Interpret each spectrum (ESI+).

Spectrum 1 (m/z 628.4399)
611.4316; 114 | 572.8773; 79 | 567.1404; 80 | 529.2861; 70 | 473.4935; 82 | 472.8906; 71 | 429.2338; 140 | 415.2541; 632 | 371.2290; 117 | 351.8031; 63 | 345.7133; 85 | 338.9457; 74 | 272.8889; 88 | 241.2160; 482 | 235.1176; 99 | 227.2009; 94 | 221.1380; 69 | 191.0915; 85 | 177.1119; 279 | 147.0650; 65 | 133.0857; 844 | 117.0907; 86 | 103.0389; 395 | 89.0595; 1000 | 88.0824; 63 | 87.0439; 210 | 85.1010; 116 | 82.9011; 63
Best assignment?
By mass alone: 147.0650 C6H11O4+, 117.0907 C6H13O2+, 103.0389 C4H7O3+, 89.0595 C4H9O2+, 87.0439 C4H7O2+, 85.1010 C6H13+. Formula candidates: C32H63NNaO9+ (score 0.10, explains 77%). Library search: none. Eluted at 0.2 min. Collision energy 35.

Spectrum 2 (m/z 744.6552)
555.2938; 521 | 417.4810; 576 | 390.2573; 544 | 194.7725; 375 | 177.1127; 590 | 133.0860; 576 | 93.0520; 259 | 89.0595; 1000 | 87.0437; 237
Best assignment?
By mass alone: 89.0595 C4H9O2+, 87.0437 C4H7O2+. No confident formula. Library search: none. Eluted at 0.2 min. Collision energy 35.

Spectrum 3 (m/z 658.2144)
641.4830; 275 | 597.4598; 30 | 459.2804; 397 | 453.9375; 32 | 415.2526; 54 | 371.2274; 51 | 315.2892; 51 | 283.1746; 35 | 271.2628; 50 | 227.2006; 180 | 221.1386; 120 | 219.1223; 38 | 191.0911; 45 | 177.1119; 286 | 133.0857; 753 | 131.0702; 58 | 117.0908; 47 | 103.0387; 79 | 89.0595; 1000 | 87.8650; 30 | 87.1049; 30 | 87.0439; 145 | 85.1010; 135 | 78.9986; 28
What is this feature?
By mass alone: 131.0702 C6H11O3+, 103.0387 C4H7O3+, 89.0595 C4H9O2+, 87.0439 C4H7O2+, 85.1010 C6H13+. No confident formula. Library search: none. Eluted at 0.3 min. Collision energy 35.

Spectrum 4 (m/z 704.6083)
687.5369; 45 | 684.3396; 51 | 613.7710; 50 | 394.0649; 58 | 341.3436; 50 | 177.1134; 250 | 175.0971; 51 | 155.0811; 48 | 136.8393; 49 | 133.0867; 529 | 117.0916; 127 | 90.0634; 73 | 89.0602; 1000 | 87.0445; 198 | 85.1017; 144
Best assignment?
By mass alone: 89.0602 C4H9O2+, 87.0445 C4H7O2+, 85.1017 C6H13+. No confident formula. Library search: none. Eluted at 0.3 min. Collision energy 35.

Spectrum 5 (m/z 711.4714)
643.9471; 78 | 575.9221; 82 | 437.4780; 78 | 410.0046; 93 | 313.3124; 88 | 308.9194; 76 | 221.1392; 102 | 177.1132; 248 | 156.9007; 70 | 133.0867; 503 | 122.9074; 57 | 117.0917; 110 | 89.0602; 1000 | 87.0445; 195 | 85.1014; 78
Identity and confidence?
By mass alone: 89.0602 C4H9O2+, 87.0445 C4H7O2+, 85.1014 C6H13+. No confident formula. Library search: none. Eluted at 0.4 min. Collision energy 35.

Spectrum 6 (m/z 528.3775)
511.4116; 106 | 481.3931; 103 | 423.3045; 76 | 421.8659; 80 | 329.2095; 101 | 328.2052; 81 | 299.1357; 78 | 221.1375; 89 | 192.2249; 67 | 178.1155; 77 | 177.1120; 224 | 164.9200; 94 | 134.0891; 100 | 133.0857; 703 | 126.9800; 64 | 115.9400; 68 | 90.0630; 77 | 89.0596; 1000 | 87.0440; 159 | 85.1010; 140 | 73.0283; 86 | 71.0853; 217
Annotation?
By mass alone: 89.0596 C4H9O2+, 87.0440 C4H7O2+, 85.1010 C6H13+, 73.0283 C3H5O2+, 71.0853 C5H11+. No confident formula. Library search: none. The spectrum may be mixed. Eluted at 0.4 min. Collision energy 35.

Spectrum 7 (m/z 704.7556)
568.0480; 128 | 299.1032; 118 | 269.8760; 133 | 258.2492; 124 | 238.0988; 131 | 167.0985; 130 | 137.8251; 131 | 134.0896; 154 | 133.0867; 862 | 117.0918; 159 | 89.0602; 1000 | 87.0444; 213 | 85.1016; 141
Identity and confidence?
By mass alone: 89.0602 C4H9O2+, 87.0444 C4H7O2+, 85.1016 C6H13+. No confident formula. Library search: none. Eluted at 0.4 min. Collision energy 35.

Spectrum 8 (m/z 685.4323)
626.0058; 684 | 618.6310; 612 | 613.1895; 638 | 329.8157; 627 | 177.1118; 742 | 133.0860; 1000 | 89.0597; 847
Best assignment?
Ion formula probably C42H63NaO4P+. This ion alone may not settle the call. Eluted at 0.5 min. Collision energy 35.

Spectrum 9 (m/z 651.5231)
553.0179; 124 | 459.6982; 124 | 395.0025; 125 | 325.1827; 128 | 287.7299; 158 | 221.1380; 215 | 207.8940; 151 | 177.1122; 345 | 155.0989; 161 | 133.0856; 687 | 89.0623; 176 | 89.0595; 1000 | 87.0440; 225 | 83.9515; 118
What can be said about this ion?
By mass alone: 89.0595 C4H9O2+, 87.0440 C4H7O2+. No confident formula. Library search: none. Eluted at 0.5 min. Collision energy 35.

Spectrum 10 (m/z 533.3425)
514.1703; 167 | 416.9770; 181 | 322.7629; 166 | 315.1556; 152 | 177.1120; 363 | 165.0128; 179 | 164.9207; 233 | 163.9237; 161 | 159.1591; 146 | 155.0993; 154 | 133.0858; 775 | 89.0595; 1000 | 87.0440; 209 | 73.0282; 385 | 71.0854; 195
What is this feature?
By mass alone: 89.0595 C4H9O2+, 87.0440 C4H7O2+, 73.0282 C3H5O2+, 71.0854 C5H11+. Formula candidates: C26H49N2O9+ (score 0.17, explains 57%). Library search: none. Eluted at 0.6 min. Collision energy 35.

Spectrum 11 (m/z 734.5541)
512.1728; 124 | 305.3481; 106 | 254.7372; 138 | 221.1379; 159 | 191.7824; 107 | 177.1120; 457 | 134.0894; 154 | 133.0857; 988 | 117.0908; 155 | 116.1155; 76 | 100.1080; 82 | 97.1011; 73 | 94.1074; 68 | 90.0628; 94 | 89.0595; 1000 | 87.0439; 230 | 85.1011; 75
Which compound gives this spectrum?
By mass alone: 117.0908 C6H13O2+, 97.1011 C7H13+, 89.0595 C4H9O2+, 87.0439 C4H7O2+, 85.1011 C6H13+. No confident formula. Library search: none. The spectrum may be mixed. Eluted at 0.6 min. Collision energy 35.

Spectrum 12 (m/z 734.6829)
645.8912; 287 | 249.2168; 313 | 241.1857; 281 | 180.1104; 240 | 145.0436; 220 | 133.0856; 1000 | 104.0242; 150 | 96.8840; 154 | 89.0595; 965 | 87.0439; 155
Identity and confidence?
By mass alone: 89.0595 C4H9O2+, 87.0439 C4H7O2+. No confident formula. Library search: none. Eluted at 0.7 min. Collision energy 35.

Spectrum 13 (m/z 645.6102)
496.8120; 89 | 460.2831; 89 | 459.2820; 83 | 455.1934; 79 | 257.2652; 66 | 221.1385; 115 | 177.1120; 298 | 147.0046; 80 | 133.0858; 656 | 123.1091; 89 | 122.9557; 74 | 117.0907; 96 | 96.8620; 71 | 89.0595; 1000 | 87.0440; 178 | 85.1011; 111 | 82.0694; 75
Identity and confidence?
By mass alone: 117.0907 C6H13O2+, 89.0595 C4H9O2+, 87.0440 C4H7O2+, 85.1011 C6H13+. No confident formula. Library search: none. Eluted at 0.9 min. Collision energy 35.

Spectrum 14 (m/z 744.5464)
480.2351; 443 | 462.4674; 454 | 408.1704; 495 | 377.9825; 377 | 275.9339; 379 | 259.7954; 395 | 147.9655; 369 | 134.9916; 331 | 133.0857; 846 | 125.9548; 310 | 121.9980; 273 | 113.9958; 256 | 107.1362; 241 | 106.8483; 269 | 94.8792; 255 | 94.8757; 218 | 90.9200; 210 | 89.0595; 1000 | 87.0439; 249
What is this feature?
By mass alone: 89.0595 C4H9O2+, 87.0439 C4H7O2+. No confident formula. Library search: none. Eluted at 1.0 min. Collision energy 35.

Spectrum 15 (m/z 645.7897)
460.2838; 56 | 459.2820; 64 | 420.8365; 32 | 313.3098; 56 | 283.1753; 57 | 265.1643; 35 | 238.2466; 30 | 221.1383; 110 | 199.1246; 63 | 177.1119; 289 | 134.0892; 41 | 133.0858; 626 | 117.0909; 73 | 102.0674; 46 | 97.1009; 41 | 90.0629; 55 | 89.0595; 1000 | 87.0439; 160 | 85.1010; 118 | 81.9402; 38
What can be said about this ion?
By mass alone: 117.0909 C6H13O2+, 89.0595 C4H9O2+, 87.0439 C4H7O2+, 85.1010 C6H13+. No confident formula. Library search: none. Eluted at 1.0 min. Collision energy 35.

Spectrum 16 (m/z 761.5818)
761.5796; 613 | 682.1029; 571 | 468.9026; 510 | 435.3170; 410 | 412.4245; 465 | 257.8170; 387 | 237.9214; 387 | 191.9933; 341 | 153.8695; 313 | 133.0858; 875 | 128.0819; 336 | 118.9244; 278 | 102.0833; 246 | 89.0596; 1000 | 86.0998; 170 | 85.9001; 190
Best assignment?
By mass alone: 128.0819 C5H10N3O+, 89.0596 C4H9O2+. No confident formula. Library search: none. The spectrum may be mixed. Eluted at 1.1 min. Collision energy 35.

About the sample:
Organism: Homo sapiens
Instrument: Obitrap ID-X Tribrid
Decomposition stage: Skeletonised
Clinical group: deceased body donor
Material: tibial bone
Method: reversed-phase C18, positive ESI, lipidomics
Time: 834 days post-mortem
Data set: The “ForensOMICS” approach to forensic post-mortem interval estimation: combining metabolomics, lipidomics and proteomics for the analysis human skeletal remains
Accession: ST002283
